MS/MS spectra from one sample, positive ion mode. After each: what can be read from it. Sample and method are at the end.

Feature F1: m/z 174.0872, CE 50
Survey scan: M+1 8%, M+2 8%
MAJOR, above 25% of base peak	70.065 [C4H8N+ (C2H4N2O3 lost)] 114.055 [C5H8NO2+ (CH4N2O lost)] 71.049 [C4H7O+ (C2H5N3O2 lost)]
MINOR, below 25%	60.056 174.088 [precursor] 41.039 [C3H5+ (C3H7N3O3 lost)] 69.033 [C4H5O+ (C2H7N3O2 lost)] 43.054 [C3H7+ (C3H5N3O3 lost)] 86.060 [C4H8NO+ (C2H4N2O2 lost)] 68.050 [C4H6N+ (C2H6N2O3 lost)] 57.033 [C3H5O+ (C3H7N3O2 lost)] 42.034 115.039 43.029 56.050 54.034 84.081
Annotation: Tentatively 2-oxoarginine, N=C(N)NCCCC(=O)C(=O)O (C6H11N3O3, [M+H]+). Class: Carboxylic acids and derivatives. Elutes at 8.2 min.
Chance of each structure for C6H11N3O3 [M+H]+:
2-oxoarginine, N=C(N)NCCCC(=O)C(=O)O (69%)
something else (31%)

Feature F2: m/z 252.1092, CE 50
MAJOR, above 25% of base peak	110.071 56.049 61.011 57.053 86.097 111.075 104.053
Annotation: Ion formula probably C10H14N5O3+. A better scan would help confirm this. Elutes at 8.2 min.

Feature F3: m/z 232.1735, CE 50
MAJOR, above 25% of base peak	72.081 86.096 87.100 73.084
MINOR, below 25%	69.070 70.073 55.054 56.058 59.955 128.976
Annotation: Tentatively ValylIsoleucine, CCC(C)C(NC(=O)C(N)C(C)C)C(=O)O or a related isomer (C11H22N2O3, [M+H]+). Class: Carboxylic acids and derivatives. The selected precursor is its M+1 isotope peak. Elutes at 8.2 min.

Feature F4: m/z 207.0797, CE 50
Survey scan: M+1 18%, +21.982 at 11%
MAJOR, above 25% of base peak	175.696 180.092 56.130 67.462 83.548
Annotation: The ion is C7H15N2O3S+. A better scan would help confirm this. Some main peaks are unassigned, so the spectrum may be mixed. Elutes at 8.2 min.

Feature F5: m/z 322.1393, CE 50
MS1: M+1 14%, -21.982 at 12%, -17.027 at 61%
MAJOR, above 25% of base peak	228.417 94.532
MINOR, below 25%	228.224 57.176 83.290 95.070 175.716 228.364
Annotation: The ion is C15H20N3O5+. A better scan would help confirm this. Some main peaks are unassigned, so the spectrum may be mixed. Elutes at 8.2 min.

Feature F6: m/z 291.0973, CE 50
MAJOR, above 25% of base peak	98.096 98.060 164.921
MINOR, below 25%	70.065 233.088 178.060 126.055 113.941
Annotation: The ion is C14H15N2O5+. A better scan would help confirm this. The spectrum may be mixed. Elutes at 8.2 min.

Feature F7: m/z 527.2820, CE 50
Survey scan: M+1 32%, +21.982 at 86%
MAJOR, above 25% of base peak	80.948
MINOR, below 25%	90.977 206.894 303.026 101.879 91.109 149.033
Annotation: Ion formula probably C23H39N6O8+. A better scan would help confirm this. Some main peaks are unassigned, so the spectrum may be mixed. Elutes at 8.2 min.

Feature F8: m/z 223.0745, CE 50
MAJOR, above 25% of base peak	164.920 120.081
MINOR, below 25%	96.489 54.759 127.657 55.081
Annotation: The ion is C7H15N2O4S+. A better scan would help confirm this. Some main peaks are unassigned, so the spectrum may be mixed. The spectrum may be mixed. Elutes at 8.2 min.

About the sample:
Organism: Escherichia coli
Instrument: Thermo Orbitrap Exploris 240
This injection: dose: 4x MIC; strain: clinical isolate; time: 0 h; material: culture supernatant
Title: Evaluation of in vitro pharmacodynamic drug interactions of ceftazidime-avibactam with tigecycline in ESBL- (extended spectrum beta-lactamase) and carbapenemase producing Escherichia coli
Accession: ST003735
